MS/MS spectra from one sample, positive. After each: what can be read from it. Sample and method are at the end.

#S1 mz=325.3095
69.0699 ... 100 [C5H9+] / 70.0737 ... 8 / 257.2467 ... 15 [C16H33O2+ (C5H8 lost)] / 275.2591 ... 3 / 325.3092 ... 12 [C21H41O2+ (precursor)]
Assignment: Ion C21H41O2+, likely [M+H]+ of C21H40O2; structure open. Class: Fatty Acyls. Retention 1046 s.
Chance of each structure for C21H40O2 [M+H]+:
- 3-Methyl-3-butenyl hexadecanoate, C=C(C)CCOC(=O)CCCCCCCCCCCCCCC, p=23%
- 2-methylbut-1-enyl hexadecanoate, CCCCCCCCCCCCCCCC(=O)OC=C(C)CC, p=4%
- other, p=73%

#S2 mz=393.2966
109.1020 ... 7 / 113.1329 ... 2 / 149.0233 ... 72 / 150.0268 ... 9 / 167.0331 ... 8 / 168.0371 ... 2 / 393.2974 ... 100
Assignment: Ion C22H42NaO4+, likely [M+Na]+ of C22H42O4; structure open. Retention 1065 s.

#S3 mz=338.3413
69.0701 ... 7 [C5H9+] / 81.0700 ... 7 [C6H9+] / 83.0856 ... 14 [C6H11+] / 93.0700 ... 6 [C7H9+] / 95.0856 ... 8 [C7H11+] / 97.1013 ... 11 [C7H13+] / 100.0758 ... 6 [C5H10NO+] / 303.3045 ... 7 [C22H39+ (H2O + NH3 lost)] / 321.3153 ... 19 [C22H41O+ (NH3 lost)] / 338.3417 ... 100 [C22H44NO+ (precursor)]
Assignment: Ion C22H44NO+, likely [M+H]+ of C22H43NO; structure open. Class: Fatty Acyls. Retention 1069 s.

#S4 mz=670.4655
95.0853 ... 9 [C7H11+] / 119.0854 ... 100 [C9H11+] / 120.0883 ... 8 / 129.0551 ... 8 [C6H9O3+] / 135.0804 ... 17 [C9H11O+] / 239.2367 ... 12 [C16H31O+] / 385.2940 ... 20 [C22H41O5+] / 501.3560 ... 9 [C31H49O5+] / 519.3663 ... 22 [C31H51O6+] / 653.4402 ... 14 [C40H61O7+ (NH3 lost)]
Assignment: Ion formula probably C40H64NO7+. Retention 1148 s.
Chance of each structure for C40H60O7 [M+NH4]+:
- CCCCCCCCCCCCCCCC(=O)OCC(O)C1OC(c2ccc(C)c(C)c2)OC2COC(c3ccc(C)c(C)c3)OC21 (in silico), p=11%
- CCCCCCCCCCCCCCCC(=O)OC(CO)C1OC(c2ccc(C)c(C)c2)OC2COC(c3ccc(C)c(C)c3)OC21 (in silico), p=3%
- other, p=86%

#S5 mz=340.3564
71.0854 ... 2 [C5H11+] / 74.0602 ... 3 [C3H8NO+] / 83.0854 ... 3 [C6H11+] / 88.0756 ... 15 [C4H10NO+] / 97.1011 ... 2 [C7H13+] / 102.0911 ... 11 [C5H12NO+] / 116.1069 ... 4 [C6H14NO+] / 130.1224 ... 2 [C7H16NO+] / 338.3417 ... 5 / 340.3571 ... 100 [C22H46NO+ (precursor)]
Assignment: [M+H]+ of C22H45NO; probably Docosanamide, CCCCCCCCCCCCCCCCCCCCCC(N)=O or a near isomer. Class: Fatty Acyls. Retention 1149 s.
Chance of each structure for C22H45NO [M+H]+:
- Docosanamide, CCCCCCCCCCCCCCCCCCCCCC(N)=O, p=70%
- other, p=30%

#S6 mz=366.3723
81.0700 ... 5 [C6H9+] / 83.0855 ... 12 [C6H11+] / 95.0856 ... 8 [C7H11+] / 97.1013 ... 11 [C7H13+] / 111.1168 ... 6 [C8H15+] / 114.0919 ... 5 [C6H12NO+] / 121.1007 ... 5 [C9H13+] / 135.1176 ... 5 [C10H15+] / 349.3473 ... 18 [C24H45O+ (NH3 lost)] / 366.3723 ... 100 [C24H48NO+ (precursor)]
Assignment: Ion C24H48NO+, likely [M+H]+ of C24H47NO; structure open. Class: Fatty Acyls. Retention 1149 s.

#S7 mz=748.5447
81.0695 ... 29 [C6H9+] / 86.0600 ... 74 [C4H8NO+] / 95.0857 ... 44 [C7H11+] / 97.1012 ... 37 [C7H13+] / 109.1012 ... 30 [C8H13+] / 121.1008 ... 30 [C9H13+] / 575.5018 ... 100 [C37H67O4+] / 576.5046 ... 40 / 607.5292 ... 36 [C38H71O5+] / 748.5470 ... 62 [C40H79NO9P+ (precursor)]
Assignment: Tentatively the lipid PS O-34:1 (C40H78NO9P, [M+H]+). This scan alone may not settle the call. Retention 1152 s.

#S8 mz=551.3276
251.0468 ... 11 / 327.0778 ... 100 [C18H16O4P+] / 328.0815 ... 18 / 383.1400 ... 84 [C22H24O4P+] / 384.1455 ... 19 / 439.2028 ... 38 [C26H32O4P+] / 440.2054 ... 10 / 495.2651 ... 52 [C30H40O4P+ (C4H8 lost)] / 496.2694 ... 14 / 551.3272 ... 81 [C34H48O4P+ (precursor)]
Assignment: [M+H]+ of C34H47O4P; best candidate, uncertain: bis(2,4-ditert-butylphenyl) phenyl phosphate, CC(C)(C)c1ccc(OP(=O)(Oc2ccccc2)Oc2ccc(C(C)(C)C)cc2C(C)(C)C)c(C(C)(C)C)c1. Class: Organic phosphoric acids and derivatives. Retention 1155 s.
Chance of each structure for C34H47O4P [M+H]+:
- bis(2,4-ditert-butylphenyl) phenyl phosphate, CC(C)(C)c1ccc(OP(=O)(Oc2ccccc2)Oc2ccc(C(C)(C)C)cc2C(C)(C)C)c(C(C)(C)C)c1, p=68%
- other, p=32%

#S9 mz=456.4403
81.0699 ... 17 [C6H9+] / 83.0855 ... 8 [C6H11+] / 95.0855 ... 21 [C7H11+] / 109.1014 ... 10 [C8H13+] / 378.4096 ... 40 [C26H52N+ (C2H6O3 lost)] / 379.4137 ... 11 / 396.4211 ... 16 [C26H54NO+ (C2H4O2 lost)] / 438.4302 ... 100 [C28H56NO2+ (H2O lost)] / 439.4340 ... 29 / 456.4410 ... 39 [C28H58NO3+ (precursor)]
Assignment: Likely the lipid Cer 28:0;O2 (C28H57NO3, [M+H]+). Retention 1158 s.

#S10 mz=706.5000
83.0853 ... 28 [C6H11+] / 95.0854 ... 51 [C7H11+] / 109.1008 ... 38 [C8H13+] / 239.2363 ... 27 [C16H31O+] / 313.2743 ... 25 [C19H37O3+] / 563.5026 ... 82 [C36H67O4+] / 564.5056 ... 47 / 565.4827 ... 55 [C35H65O5+] / 704.5203 ... 26 / 706.4995 ... 100 [C37H73NO9P+ (precursor)]
Assignment: Tentatively the lipid PE 32:1;O (C37H72NO9P, [M+H]+). Retention 1164 s.

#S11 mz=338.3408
69.0704 ... 10 [C5H9+] / 81.0696 ... 14 [C6H9+] / 83.0856 ... 22 [C6H11+] / 95.0857 ... 13 [C7H11+] / 97.1012 ... 19 [C7H13+] / 107.0851 ... 11 [C8H11+] / 111.1171 ... 13 [C8H15+] / 114.0913 ... 11 [C6H12NO+] / 321.3152 ... 21 [C22H41O+ (NH3 lost)] / 338.3418 ... 100 [C22H44NO+ (precursor)]
Assignment: Ion C22H44NO+, likely [M+H]+ of C22H43NO; structure open. Class: Fatty Acyls. Retention 1166 s.

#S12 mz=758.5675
81.0699 ... 13 [C6H9+] / 95.0852 ... 17 [C7H11+] / 97.1009 ... 11 [C7H13+] / 100.0761 ... 17 [C5H10NO+] / 109.1007 ... 10 [C8H13+] / 135.1168 ... 10 [C10H15+] / 195.0026 ... 100 / 603.5332 ... 32 [C39H71O4+] / 604.5349 ... 17 / 758.5660 ... 31 [C42H81NO8P+ (precursor)]
Assignment: Ion formula probably C42H81NO8P+. This scan alone may not settle the call. Retention 1167 s.

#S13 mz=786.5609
83.0855 ... 5 [C6H11+] / 86.0599 ... 100 [C4H8NO+] / 95.0857 ... 9 [C7H11+] / 97.1020 ... 7 [C7H13+] / 100.0762 ... 15 [C5H10NO+] / 109.1014 ... 5 [C8H13+] / 195.0027 ... 11 / 603.5327 ... 27 [C39H71O4+] / 604.5358 ... 9 / 605.5421 ... 8
Assignment: Tentatively CCCCCCCCC=CCCCCCCCC(=O)OCC(COP(=O)(O)OCCNC(C)=O)OC(=O)CCCCCCCC=CCCCCCCCC or a related isomer (C43H80NO9P, [M+H]+). Retention 1172 s.
Chance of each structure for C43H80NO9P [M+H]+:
- CCCCCCCCC=CCCCCCCCC(=O)OCC(COP(=O)(O)OCCNC(C)=O)OC(=O)CCCCCCCC=CCCCCCCCC, p=58%
- CCCCCCCCC=CCCCCCCCC(=O)OCC(COP(=O)(O)OCC(N)C(C)=O)OC(=O)CCCCCCCC=CCCCCCCCC, p=5%
- other, p=37%

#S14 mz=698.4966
119.0852 ... 100 [C9H11+] / 129.0537 ... 9 [C6H9O3+] / 135.0805 ... 17 [C9H11O+] / 267.2681 ... 13 [C18H35O+] / 413.3256 ... 21 [C24H45O5+] / 529.3879 ... 9 [C33H53O5+] / 547.3975 ... 27 [C33H55O6+] / 548.4025 ... 10 / 681.4709 ... 17 [C42H65O7+ (NH3 lost)] / 682.4751 ... 9
Assignment: Ion formula probably C42H68NO7+. Retention 1193 s.
Chance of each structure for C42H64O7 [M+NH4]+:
- CCCCCCCCCCCCCCCCCC(=O)OCC(O)C1OC(c2ccc(C)c(C)c2)OC2COC(c3ccc(C)c(C)c3)OC21, p=33%
- other, p=67%

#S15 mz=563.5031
72.0806 ... 10 / 81.0696 ... 27 [C6H9+] / 83.0853 ... 20 [C6H11+] / 85.1008 ... 12 [C6H13+] / 95.0849 ... 40 [C7H11+] / 97.1006 ... 16 [C7H13+] / 109.1004 ... 21 [C8H13+] / 121.1012 ... 12 [C9H13+] / 135.1164 ... 9 [C10H15+] / 563.5044 ... 100 [C36H67O4+ (precursor)]
Assignment: Ion C36H67O4+, likely [M+H-H2O]+ of C36H68O5; structure open. Retention 1203 s.

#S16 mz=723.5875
70.0650 ... 22 [C4H8N+] / 112.0754 ... 100 [C6H10NO+] / 113.0787 ... 8 / 115.0858 ... 11 [C5H11N2O+] / 129.1016 ... 9 [C6H13N2O+] / 175.1075 ... 75 [C7H15N2O3+] / 176.1105 ... 7 / 411.3210 ... 33 [C23H43N2O4+] / 412.3250 ... 8 / 723.5869 ... 38 [C42H79N2O7+ (precursor)]
Assignment: Ion formula probably C42H79N2O7+. Retention 1222 s.

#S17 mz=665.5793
70.0648 ... 21 [C4H8N+] / 115.0859 ... 100 [C5H11N2O+] / 116.0702 ... 25 [C5H10NO2+] / 133.0964 ... 7 [C5H13N2O2+] / 351.2994 ... 8 [C21H39N2O2+] / 352.2863 ... 10 / 439.2017 ... 5 / 495.2676 ... 9 / 607.3900 ... 12 / 665.5807 ... 71 [C40H77N2O5+ (precursor)]
Assignment: Ion C40H77N2O5+, likely [M+H]+ of C40H76N2O5; structure open. Class: Carboxylic acids and derivatives. Retention 1230 s.
Chance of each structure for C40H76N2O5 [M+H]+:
- CCCCCCCCCC=CCCCCCCCC(=O)OC(CCCCCCCC)CCCCCCC(=O)NC(CCCN)C(=O)O, p=25%
- CCCCCCC=CCCCCCCCC(=O)OC(CCCCCCCCCC)CCCCCCCC(=O)NC(CCCN)C(=O)O, p=5%
- CCCCCCCCCC=CCCCCCCCC(=O)OC(CCCCCCC)CCCCCCCC(=O)NC(CCCN)C(=O)O (in silico), p=5%
- CCCCCCCCCCCCCC(CC(=O)NC(CCCN)C(=O)O)OC(=O)CCCCCCCCCC1CC1CCCCCC, p=5%
- other, p=60%

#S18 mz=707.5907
70.0648 ... 27 [C4H8N+] / 112.0754 ... 100 [C6H10NO+] / 113.0772 ... 7 / 115.0868 ... 13 [C5H11N2O+] / 129.1028 ... 10 [C6H13N2O+] / 175.1074 ... 67 [C7H15N2O3+] / 411.3219 ... 27 [C23H43N2O4+] / 429.3320 ... 7 [C23H45N2O5+] / 564.5062 ... 8 / 707.5927 ... 41 [C42H79N2O6+ (precursor)]
Assignment: Ion C42H79N2O6+, likely [M+H]+ of C42H78N2O6; structure open. Retention 1301 s.

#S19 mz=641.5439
70.0648 ... 25 [C4H8N+] / 115.0862 ... 100 [C5H11N2O+] / 116.0701 ... 25 [C5H10NO2+] / 116.0885 ... 6 / 133.0969 ... 7 [C5H13N2O2+] / 159.0756 ... 5 [C6H11N2O3+] / 333.2898 ... 4 / 351.3013 ... 4 / 352.2853 ... 11 [C21H38NO3+] / 641.5450 ... 49 [C37H73N2O6+ (precursor)]
Assignment: Ion C37H73N2O6+, likely [M+H]+ of C37H72N2O6; structure open. Class: Carboxylic acids and derivatives. Retention 1324 s.

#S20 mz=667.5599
70.0648 ... 25 [C4H8N+] / 115.0861 ... 100 [C5H11N2O+] / 116.0701 ... 24 [C5H10NO2+] / 116.0883 ... 6 / 133.0969 ... 8 [C5H13N2O2+] / 159.0759 ... 5 [C6H11N2O3+] / 351.2999 ... 6 [C21H39N2O2+] / 352.2844 ... 13 [C21H38NO3+] / 665.5811 ... 5 / 667.5609 ... 39 [C39H75N2O6+ (precursor)]
Assignment: Ion C39H75N2O6+, likely [M+H]+ of C39H74N2O6; structure open. Class: Carboxylic acids and derivatives. Retention 1328 s.
Chance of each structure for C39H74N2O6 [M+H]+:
- CCCCCCC=CCCCCCCCC(O)CC(=O)OC(CCCCCCCCCCCCC)CC(=O)NC(CCCN)C(=O)O (in silico), p=11%
- other, p=89%

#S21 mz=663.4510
70.0647 ... 9 / 115.0861 ... 39 / 383.1410 ... 23 [C22H24O4P+] / 439.2034 ... 70 [C26H32O4P+] / 440.2064 ... 18 / 495.2664 ... 100 [C30H40O4P+] / 496.2702 ... 29 / 551.3293 ... 11 [C34H48O4P+] / 607.3898 ... 18 [C38H56O4P+ (C4H8 lost)] / 663.4540 ... 76 [C42H64O4P+ (precursor)]
Assignment: [M+H]+ of C42H63O4P, probably Tris(2,4-di-tert-butylphenyl)phosphate, CC(C)(C)c1ccc(OP(=O)(Oc2ccc(C(C)(C)C)cc2C(C)(C)C)Oc2ccc(C(C)(C)C)cc2C(C)(C)C)c(C(C)(C)C)c1. Class: Organic phosphoric acids and derivatives. Retention 1339 s.
Chance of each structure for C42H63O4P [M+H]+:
- Tris(2,4-di-tert-butylphenyl)phosphate, CC(C)(C)c1ccc(OP(=O)(Oc2ccc(C(C)(C)C)cc2C(C)(C)C)Oc2ccc(C(C)(C)C)cc2C(C)(C)C)c(C(C)(C)C)c1, p=81%
- other, p=19%

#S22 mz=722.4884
439.2031 ... 26 [C26H32O4P+] / 495.2659 ... 100 [C30H40O4P+] / 496.2692 ... 28 / 551.3290 ... 43 [C34H48O4P+] / 552.3326 ... 13 / 607.3917 ... 11 [C38H56O4P+] / 663.4524 ... 92 [C42H64O4P+ (C2H5NO lost)] / 664.4556 ... 39 / 665.4608 ... 6 / 685.4337 ... 6
Assignment: Ion formula probably C44H69NO5P+. Retention 1341 s.

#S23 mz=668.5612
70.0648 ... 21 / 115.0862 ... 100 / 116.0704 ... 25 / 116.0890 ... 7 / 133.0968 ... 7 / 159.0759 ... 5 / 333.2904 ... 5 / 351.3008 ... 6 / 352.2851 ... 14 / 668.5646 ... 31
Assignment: Ion C39H75N2O6+, likely [M+H]+ of C39H74N2O6; structure open. Class: Carboxylic acids and derivatives. The selected precursor is its M+1 isotope peak. Retention 1341 s.

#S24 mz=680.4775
115.0862 ... 12 / 439.2041 ... 25 [C26H32O4P+] / 495.2657 ... 80 [C30H40O4P+] / 496.2678 ... 24 / 551.3276 ... 30 [C34H48O4P+] / 552.3316 ... 12 / 607.3896 ... 10 [C38H56O4P+ (C4H11N lost)] / 663.4518 ... 100 [C42H64O4P+ (NH3 lost)] / 664.4571 ... 42 / 665.4581 ... 8
Assignment: [M+NH4]+ of C42H63O4P, probably Tris(2,4-di-tert-butylphenyl)phosphate, CC(C)(C)c1ccc(OP(=O)(Oc2ccc(C(C)(C)C)cc2C(C)(C)C)Oc2ccc(C(C)(C)C)cc2C(C)(C)C)c(C(C)(C)C)c1. Class: Organic phosphoric acids and derivatives. Retention 1341 s.
Chance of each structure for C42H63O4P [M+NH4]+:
- Tris(2,4-di-tert-butylphenyl)phosphate, CC(C)(C)c1ccc(OP(=O)(Oc2ccc(C(C)(C)C)cc2C(C)(C)C)Oc2ccc(C(C)(C)C)cc2C(C)(C)C)c(C(C)(C)C)c1, p=78%
- other, p=22%

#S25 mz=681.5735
70.0650 ... 18 [C4H8N+] / 115.0863 ... 100 [C5H11N2O+] / 116.0704 ... 22 [C5H10NO2+] / 352.2869 ... 13 / 369.3127 ... 7 / 439.2030 ... 6 / 495.2667 ... 16 / 663.4524 ... 21 / 664.4572 ... 7 / 681.5769 ... 67 [C40H77N2O6+ (precursor)]
Assignment: Ion C40H77N2O6+, likely [M+H]+ of C40H76N2O6; structure open. Class: Carboxylic acids and derivatives. Retention 1356 s.
Chance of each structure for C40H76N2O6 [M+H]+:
- CCCCCCCCCCCCCC(CC(=O)NC(CCCN)C(=O)O)OC(=O)CC(O)CCCCCCCC1CC1CCCCCC, p=44%
- CCCCCCCCCCCCCC(CC(=O)NC(CCCN)C(=O)O)OC(=O)C(O)CCCCCCCCC1CC1CCCCCC, p=25%
- other, p=31%

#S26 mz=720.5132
81.0699 ... 29 [C6H9+] / 83.0853 ... 25 [C6H11+] / 95.0854 ... 60 [C7H11+] / 97.1012 ... 24 [C7H13+] / 109.1011 ... 34 [C8H13+] / 239.2372 ... 28 [C16H31O+] / 563.5032 ... 46 [C36H67O4+] / 579.4963 ... 65 [C36H67O5+] / 718.5375 ... 32 / 720.5157 ... 100 [C38H75NO9P+ (precursor)]
Assignment: Ion formula probably C38H75NO9P+. Class: Glycerophospholipids. Retention 1364 s.

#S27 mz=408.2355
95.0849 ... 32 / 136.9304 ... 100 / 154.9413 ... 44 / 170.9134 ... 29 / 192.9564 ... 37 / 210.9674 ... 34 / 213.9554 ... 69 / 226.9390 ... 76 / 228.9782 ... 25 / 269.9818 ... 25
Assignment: Formula: undetermined. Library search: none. Retention 1381 s.

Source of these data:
Species: Burkholderia cenocepacia
Instrument: impact II
Preparation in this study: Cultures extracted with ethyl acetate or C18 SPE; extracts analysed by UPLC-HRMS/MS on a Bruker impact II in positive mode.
This injection: strain: J2315; extract: ethyl acetate; method: positive mode, impact II; medium: M9 minimal medium
Dataset: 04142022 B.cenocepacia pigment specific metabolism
